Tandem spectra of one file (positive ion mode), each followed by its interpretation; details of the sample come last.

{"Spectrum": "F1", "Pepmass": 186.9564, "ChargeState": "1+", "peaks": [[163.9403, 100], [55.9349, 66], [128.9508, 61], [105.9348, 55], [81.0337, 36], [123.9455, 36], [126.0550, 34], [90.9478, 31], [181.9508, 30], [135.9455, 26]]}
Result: Reads as inorganic or metal-containing ion. Estimated probability 0.80. Observed at 548 s.

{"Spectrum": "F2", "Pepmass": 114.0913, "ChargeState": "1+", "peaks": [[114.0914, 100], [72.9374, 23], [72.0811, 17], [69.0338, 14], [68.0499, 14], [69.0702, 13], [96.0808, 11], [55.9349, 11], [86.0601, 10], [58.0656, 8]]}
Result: Likely formula C6H11NO ([M+H]+, ion C6H12NO+). Estimated probability 0.80. Observed at 552 s.
Candidates for C6H11NO [M+H]+, with the chance of each: Caprolactam, OC1=NCCCCC1 (19%); 3-iminohexan-2-one, CCCC(=N)C(C)=O (5%); not listed (76%)
Peak assignments: 58.0656 C3H8N+ (loss of C3H4O); 68.0499 C4H6N+ (loss of C2H6O); 69.0338 C4H5O+ (loss of C2H7N); 69.0702 C5H9+ (loss of CH3NO); 72.0811 C4H10N+ (loss of C2H2O); 86.0601 C4H8NO+ (loss of C2H4); 96.0808 C6H10N+ (loss of H2O); 114.0914 precursor

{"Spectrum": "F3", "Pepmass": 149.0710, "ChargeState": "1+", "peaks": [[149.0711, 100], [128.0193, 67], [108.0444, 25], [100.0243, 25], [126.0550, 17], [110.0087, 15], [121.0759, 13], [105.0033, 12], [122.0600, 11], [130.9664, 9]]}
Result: The ion is C8H9N2O+. A better scan would help confirm this. Observed at 553 s.

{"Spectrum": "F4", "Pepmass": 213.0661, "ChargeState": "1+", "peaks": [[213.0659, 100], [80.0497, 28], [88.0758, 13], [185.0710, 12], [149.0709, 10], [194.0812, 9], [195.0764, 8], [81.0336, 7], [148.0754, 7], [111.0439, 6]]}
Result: Likely formula C12H8N2O2 ([M+H]+, ion C12H9N2O2+). Observed at 555 s.

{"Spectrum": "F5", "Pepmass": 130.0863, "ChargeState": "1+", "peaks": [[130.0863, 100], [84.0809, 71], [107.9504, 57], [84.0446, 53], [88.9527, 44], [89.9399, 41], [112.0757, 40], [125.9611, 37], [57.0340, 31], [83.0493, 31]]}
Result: Likely formula C6H11NO2 ([M+H]+, ion C6H12NO2+). Estimated probability 0.81. Observed at 555 s.
Peak assignments: 57.0340 C3H5O+ (loss of C3H7NO); 83.0493 C5H7O+ (loss of CH5NO); 84.0446 C4H6NO+ (loss of C2H6O); 84.0809 C5H10N+ (loss of CH2O2); 112.0757 C6H10NO+ (loss of H2O); 130.0863 precursor

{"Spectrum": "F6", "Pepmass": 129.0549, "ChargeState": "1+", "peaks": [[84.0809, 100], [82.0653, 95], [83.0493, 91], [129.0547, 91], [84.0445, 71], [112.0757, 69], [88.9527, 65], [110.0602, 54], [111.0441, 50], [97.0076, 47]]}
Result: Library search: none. No formula scored well. Neutral losses: H2O to 111.0441, CH2O2 to 83.0493. Fragments with one fitting formula: 111.0441 C6H7O2+, 84.0445 C4H6NO+, 83.0493 C5H7O+. Observed at 556 s.

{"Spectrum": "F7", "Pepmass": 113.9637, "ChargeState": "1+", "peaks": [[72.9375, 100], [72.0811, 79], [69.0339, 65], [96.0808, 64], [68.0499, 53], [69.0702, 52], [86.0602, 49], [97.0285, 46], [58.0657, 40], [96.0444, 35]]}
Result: Reads as iron adduct ion (FeC2H4NO+). A better scan would help confirm this. Estimated probability 0.95. Observed at 559 s.

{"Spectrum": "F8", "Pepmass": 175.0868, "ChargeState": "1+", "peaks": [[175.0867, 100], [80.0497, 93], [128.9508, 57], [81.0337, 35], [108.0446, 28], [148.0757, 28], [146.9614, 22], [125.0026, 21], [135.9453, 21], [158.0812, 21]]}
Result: Tentative composition C10H11N2O+. A better scan would help confirm this. Observed at 562 s.

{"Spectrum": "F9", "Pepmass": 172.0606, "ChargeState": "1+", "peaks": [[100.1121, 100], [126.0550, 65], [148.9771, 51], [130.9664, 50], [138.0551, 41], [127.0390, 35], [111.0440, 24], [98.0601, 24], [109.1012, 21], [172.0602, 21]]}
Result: The ion is C7H10NO4+. Another ion of the same compound would help confirm this. Observed at 563 s.

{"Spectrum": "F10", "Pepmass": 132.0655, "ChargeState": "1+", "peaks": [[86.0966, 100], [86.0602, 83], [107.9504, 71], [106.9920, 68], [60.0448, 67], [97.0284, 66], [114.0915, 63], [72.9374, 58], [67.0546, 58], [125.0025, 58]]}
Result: Likely formula C5H9NO3 ([M+H]+, ion C5H10NO3+). Observed at 566 s.

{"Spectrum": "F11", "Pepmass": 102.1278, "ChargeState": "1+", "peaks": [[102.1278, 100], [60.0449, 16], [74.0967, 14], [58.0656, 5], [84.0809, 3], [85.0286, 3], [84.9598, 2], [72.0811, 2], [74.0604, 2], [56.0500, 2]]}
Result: Likely formula C6H15N ([M+H]+, ion C6H16N+). Observed at 567 s.

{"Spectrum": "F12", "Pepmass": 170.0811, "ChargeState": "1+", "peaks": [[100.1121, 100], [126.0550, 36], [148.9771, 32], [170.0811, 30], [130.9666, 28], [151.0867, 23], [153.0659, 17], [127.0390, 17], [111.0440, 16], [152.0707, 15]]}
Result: Tentative composition C8H12NO3+. Some main peaks are unassigned, so the spectrum may be mixed. Observed at 569 s.

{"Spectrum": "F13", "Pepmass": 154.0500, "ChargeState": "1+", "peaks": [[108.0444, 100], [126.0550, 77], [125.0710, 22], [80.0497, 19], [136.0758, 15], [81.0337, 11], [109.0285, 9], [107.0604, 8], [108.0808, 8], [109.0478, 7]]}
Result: Likely formula C7H7NO3 ([M+H]+, ion C7H8NO3+). Estimated probability 0.81. Observed at 570 s.
Peak assignments: 80.0497 C5H6N+ (loss of C2H2O3); 81.0337 C5H5O+ (loss of C2H3NO2); 108.0444 C6H6NO+ (loss of CH2O2); 109.0285 C6H5O2+ (loss of CH3NO); 126.0550 C6H8NO2+ (loss of CO)

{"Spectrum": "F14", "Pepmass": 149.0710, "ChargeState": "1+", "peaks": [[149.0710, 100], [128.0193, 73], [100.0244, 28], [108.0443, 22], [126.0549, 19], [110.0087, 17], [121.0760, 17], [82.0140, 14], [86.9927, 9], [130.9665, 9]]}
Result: The ion is C8H9N2O+. Another ion of the same compound would help confirm this. Observed at 573 s.

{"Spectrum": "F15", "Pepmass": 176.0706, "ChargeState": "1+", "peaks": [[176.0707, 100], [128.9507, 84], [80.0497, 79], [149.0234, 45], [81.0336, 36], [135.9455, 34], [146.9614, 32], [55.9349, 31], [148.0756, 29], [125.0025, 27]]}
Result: Tentative composition C10H10NO2+. Possibly formed in the source. Some main peaks are unassigned, so the spectrum may be mixed. Observed at 574 s.

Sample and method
Source: Homo sapiens
Acquired on: Q Exactive
Material: human milk
Keywords: Human milk, Breastmilk
